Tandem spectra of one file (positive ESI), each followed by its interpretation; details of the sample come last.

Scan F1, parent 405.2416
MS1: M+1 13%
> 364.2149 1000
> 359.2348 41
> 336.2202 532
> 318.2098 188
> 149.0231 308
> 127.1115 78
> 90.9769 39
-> Low-mass fragments fit 149.0231 C8H5O3+, 127.1115 C8H15O+. Formula candidates: C19H37N2O5S+, score 0.31. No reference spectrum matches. Retention time: 2.2 min. CE 25.

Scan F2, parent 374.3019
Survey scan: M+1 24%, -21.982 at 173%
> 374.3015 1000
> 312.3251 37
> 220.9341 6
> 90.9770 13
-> Ion formula C22H41NNaO2+; adduct and structure open. This ion alone may not settle the call. Retention time: 2.1 min. CE 25.

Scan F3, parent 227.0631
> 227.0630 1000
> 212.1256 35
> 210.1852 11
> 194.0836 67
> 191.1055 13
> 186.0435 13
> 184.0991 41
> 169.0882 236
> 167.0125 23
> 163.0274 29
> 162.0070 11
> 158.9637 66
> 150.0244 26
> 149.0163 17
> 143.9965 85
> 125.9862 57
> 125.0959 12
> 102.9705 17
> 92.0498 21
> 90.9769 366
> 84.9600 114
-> Ion formula probably C13H11N2S+. The spectrum may be mixed. Retention time: 2.2 min. CE 25.

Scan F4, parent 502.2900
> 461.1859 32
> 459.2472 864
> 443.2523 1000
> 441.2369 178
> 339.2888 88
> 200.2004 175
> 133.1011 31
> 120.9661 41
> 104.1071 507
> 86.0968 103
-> Likely the lipid LPE 18:1 (C23H46NO7P, [M+Na]+). The spectrum may be mixed. Retention time: 2.1 min. CE 25.
Annotated peaks: 86.0968: C5H12N+; 104.1071: C5H14NO+; 200.2004: C12H26NO+; 339.2888: C21H39O3+; 441.2369: C21H39NaO6P+ loss of C2H7NO; 443.2523: C21H41NaO6P+ loss of C2H5NO; 459.2472: C21H41NaO7P+ loss of C2H5N

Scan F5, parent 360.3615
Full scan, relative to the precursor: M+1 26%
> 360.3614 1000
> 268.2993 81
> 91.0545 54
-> [M]+ of C25H46N: Cetalkonium, CCCCCCCCCCCCCCCC[N+](C)(C)Cc1ccccc1, or an isomer much like it. Class: Benzene and substituted derivatives. Retention time: 2.1 min. CE 25.
Annotated peaks: 91.0545: C7H7+; 268.2993: C18H38N+ loss of C7H8; 360.3614: precursor
Structure candidates for C25H46N [M]+, most likely first: Cetalkonium, CCCCCCCCCCCCCCCC[N+](C)(C)Cc1ccccc1: 93%; none of these: 7%

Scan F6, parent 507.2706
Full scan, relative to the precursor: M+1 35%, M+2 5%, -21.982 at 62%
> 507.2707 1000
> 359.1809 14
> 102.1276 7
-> Ion formula C29H40NaO6+; adduct and structure open. This ion alone may not settle the call. Retention time: 2.1 min. CE 25.

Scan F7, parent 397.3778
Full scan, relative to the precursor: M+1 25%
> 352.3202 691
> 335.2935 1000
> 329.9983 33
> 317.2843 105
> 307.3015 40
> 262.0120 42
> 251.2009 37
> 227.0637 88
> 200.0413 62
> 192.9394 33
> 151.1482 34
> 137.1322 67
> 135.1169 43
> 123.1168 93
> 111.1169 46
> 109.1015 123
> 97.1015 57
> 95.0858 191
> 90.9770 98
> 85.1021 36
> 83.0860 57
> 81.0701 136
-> Ion formula probably C24H49N2O2+. This ion alone may not settle the call. Retention time: 2.1 min. CE 25.
Annotated peaks: 81.0701: C6H9+; 83.0860: C6H11+; 95.0858: C7H11+; 97.1015: C7H13+; 109.1015: C8H13+; 111.1169: C8H15+; 123.1168: C9H15+; 135.1169: C10H15+; 137.1322: C10H17+; 352.3202: C22H42NO2+ loss of C2H7N

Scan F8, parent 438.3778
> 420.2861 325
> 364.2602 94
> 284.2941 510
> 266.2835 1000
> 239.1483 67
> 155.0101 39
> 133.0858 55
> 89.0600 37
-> Ion formula probably C23H52NO6+. This spectrum alone may not be enough to confirm it. The spectrum may be mixed. Retention time: 2.2 min. CE 25.

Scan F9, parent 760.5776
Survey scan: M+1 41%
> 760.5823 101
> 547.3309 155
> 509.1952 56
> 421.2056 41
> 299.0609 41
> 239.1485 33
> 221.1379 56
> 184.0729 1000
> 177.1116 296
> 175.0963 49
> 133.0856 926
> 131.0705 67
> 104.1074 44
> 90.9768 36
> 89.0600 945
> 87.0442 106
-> Low-mass fragments fit 133.0856 C6H13O3+, 131.0705 C6H11O3+, 89.0600 C4H9O2+, 87.0442 C4H7O2+. No formula scored well. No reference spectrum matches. Retention time: 2.2 min. CE 25.

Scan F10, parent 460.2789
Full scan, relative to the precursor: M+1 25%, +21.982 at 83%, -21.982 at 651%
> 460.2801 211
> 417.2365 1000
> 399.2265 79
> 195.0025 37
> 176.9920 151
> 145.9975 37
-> Tentatively the lipid LPE O-16:1 (C21H44NO6P, [M+Na]+). Retention time: 2.2 min. CE 25.
Annotated peaks: 176.9920: C3H7NaO5P+; 399.2265: C19H37NaO5P+ loss of C2H7NO; 417.2365: C19H39NaO6P+ loss of C2H5N; 460.2801: precursor

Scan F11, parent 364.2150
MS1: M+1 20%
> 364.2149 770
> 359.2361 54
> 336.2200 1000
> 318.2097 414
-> Neutral losses: CO to 336.2200, CH2O2 to 318.2097. Formula candidates: C17H34NO5S+, score 0.65. If right, neutral C17H33NO5S, [M+H]+. Under C17H34NO5S+: assigned ions: 336.2200 C16H34NO4S+, 318.2097 C16H32NO3S+. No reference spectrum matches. Retention time: 2.2 min. CE 25.

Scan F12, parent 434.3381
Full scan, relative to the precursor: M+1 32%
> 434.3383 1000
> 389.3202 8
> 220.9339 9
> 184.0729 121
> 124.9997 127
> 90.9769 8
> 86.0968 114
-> C23H49NO4P+; most likely C23H48NO4P as [M+H]+. No structure assigned. Class: Organonitrogen compounds. Retention time: 2.1 min. CE 25.
Annotated peaks: 86.0968: C5H12N+; 124.9997: C2H6O4P+; 184.0729: C5H15NO4P+; 434.3383: precursor
Structure candidates for C23H48NO4P [M+H]+, most likely first: oleylphosphocholine, CCCCCCCCC=CCCCCCCCCOP(=O)([O-])OCC[N+](C)(C)C: 30%; none of these: 70%

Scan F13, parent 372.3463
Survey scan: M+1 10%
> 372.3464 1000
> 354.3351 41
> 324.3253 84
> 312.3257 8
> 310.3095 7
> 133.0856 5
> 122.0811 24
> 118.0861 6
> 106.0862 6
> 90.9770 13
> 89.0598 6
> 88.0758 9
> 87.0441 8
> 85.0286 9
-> [M+H]+ of C22H45NO3; a weak lead is N,N-bis(2-hydroxyethyl)octadec-9-en-1-amine oxide, CCCCCCCCC=CCCCCCCCC[N+]([O-])(CCO)CCO or something close to it. Retention time: 2.1 min. CE 25.
Annotated peaks: 85.0286: C4H5O2+; 87.0441: C4H7O2+; 88.0758: C4H10NO+; 106.0862: C4H12NO2+; 118.0861: C5H12NO2+; 122.0811: C4H12NO3+; 312.3257: C20H42NO+ loss of C2H4O2; 324.3253: C21H42NO+ loss of CH4O2; 372.3464: precursor
Structure candidates for C22H45NO3 [M+H]+, most likely first: N,N-bis(2-hydroxyethyl)octadec-9-en-1-amine oxide, CCCCCCCCC=CCCCCCCCC[N+]([O-])(CCO)CCO: 53%; none of these: 47%

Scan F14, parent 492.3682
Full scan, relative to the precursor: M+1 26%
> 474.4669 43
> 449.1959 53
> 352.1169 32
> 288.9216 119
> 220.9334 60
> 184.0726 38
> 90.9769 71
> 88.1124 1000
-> Low-mass fragments fit 88.1124 C5H14N+. Formula candidates: C29H50NO5+, score 0.29. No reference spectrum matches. Retention time: 2.1 min. CE 25.

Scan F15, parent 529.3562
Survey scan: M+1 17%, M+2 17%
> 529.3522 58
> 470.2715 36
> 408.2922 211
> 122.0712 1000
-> C30H49N4O2S+; most likely C30H49N4O2S as [M]+. No structure assigned. Class: Diazines. Retention time: 2.2 min. CE 25.
Annotated peaks: 122.0712: C6H8N3+; 529.3522: precursor
Structure candidates for C30H49N4O2S [M]+, most likely first: CCCCCCCCC=CCCCCCCCC(=O)OCCc1sc[n+](Cc2cnc(C)nc2N)c1C (in silico): 14%; none of these: 86%

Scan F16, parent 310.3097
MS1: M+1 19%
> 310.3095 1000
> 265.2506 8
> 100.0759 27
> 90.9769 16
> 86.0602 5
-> C20H40NO+; most likely C20H39NO as [M+H]+. No structure assigned. Retention time: 2.2 min. CE 25.
Annotated peaks: 86.0602: C4H8NO+; 100.0759: C5H10NO+; 310.3095: precursor

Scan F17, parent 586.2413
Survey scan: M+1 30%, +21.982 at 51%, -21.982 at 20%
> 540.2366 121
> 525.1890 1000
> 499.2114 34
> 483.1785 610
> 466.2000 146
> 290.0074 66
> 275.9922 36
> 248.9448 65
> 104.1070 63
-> Neutral losses: CH2O2 to 540.2366. Low-mass fragments fit 104.1070 C5H14NO+. Formula candidates: C26H40N3O10S+, score 0.35. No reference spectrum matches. Retention time: 2.1 min. CE 25.

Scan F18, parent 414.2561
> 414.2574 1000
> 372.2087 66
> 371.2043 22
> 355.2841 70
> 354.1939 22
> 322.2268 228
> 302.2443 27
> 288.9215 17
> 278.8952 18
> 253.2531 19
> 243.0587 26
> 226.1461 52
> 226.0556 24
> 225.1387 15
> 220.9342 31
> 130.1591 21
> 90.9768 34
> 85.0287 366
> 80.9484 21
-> Low-mass fragments fit 130.1591 C8H20N+, 85.0287 C4H5O2+. No formula scored well. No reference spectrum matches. The spectrum may be mixed. Retention time: 2.2 min. CE 25.

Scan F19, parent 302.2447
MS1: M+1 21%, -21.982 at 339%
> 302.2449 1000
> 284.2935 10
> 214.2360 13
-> Ion formula C18H33NNaO+; adduct and structure open. This ion alone may not settle the call. Retention time: 2.2 min. CE 25.

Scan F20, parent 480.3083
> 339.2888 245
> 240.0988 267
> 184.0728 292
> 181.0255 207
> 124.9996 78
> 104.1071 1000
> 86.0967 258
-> Ion formula C23H47NO7P+; adduct and structure open. Class: Glycerophospholipids. This scan alone may not settle the call. The spectrum may be mixed. Retention time: 2.2 min. CE 25.
Annotated peaks: 86.0967: C5H12N+; 104.1071: C5H14NO+; 124.9996: C2H6O4P+; 181.0255: C5H10O5P+; 184.0728: C5H15NO4P+; 240.0988: C8H19NO5P+; 339.2888: C21H39O3+

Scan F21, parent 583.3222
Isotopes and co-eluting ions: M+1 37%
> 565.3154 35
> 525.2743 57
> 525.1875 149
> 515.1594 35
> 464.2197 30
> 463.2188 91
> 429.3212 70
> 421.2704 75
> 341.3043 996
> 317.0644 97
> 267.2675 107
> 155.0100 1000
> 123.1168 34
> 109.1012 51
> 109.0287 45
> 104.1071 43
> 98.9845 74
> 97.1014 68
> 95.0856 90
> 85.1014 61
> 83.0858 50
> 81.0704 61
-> Likely the lipid LPI 18:0 (C27H53O12P, [M+H-H2O]+). Retention time: 2.1 min. CE 25.
Annotated peaks: 81.0704: C6H9+; 83.0858: C6H11+; 85.1014: C6H13+; 95.0856: C7H11+; 97.1014: C7H13+; 98.9845: H4O4P+; 109.0287: C6H5O2+; 109.1012: C8H13+; 155.0100: C3H8O5P+; 267.2675: C18H35O+; 341.3043: C21H41O3+; 421.2704: C21H42O6P+; 429.3212: C24H45O6+

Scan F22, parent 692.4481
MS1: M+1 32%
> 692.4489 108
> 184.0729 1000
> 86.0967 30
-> Ion formula probably C35H67NO10P+. Retention time: 2.2 min. CE 25.
Annotated peaks: 184.0729: C5H15NO4P+; 692.4489: precursor

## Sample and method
Sample origin: Homo sapiens
Acquired on: ABI Sciex 6600 TripleTOF
Study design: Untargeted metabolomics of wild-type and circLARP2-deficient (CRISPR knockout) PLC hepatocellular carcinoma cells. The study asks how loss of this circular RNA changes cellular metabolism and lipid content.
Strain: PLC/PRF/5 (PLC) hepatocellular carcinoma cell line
Material: Cultured cells
Genotype: wild type
Sample: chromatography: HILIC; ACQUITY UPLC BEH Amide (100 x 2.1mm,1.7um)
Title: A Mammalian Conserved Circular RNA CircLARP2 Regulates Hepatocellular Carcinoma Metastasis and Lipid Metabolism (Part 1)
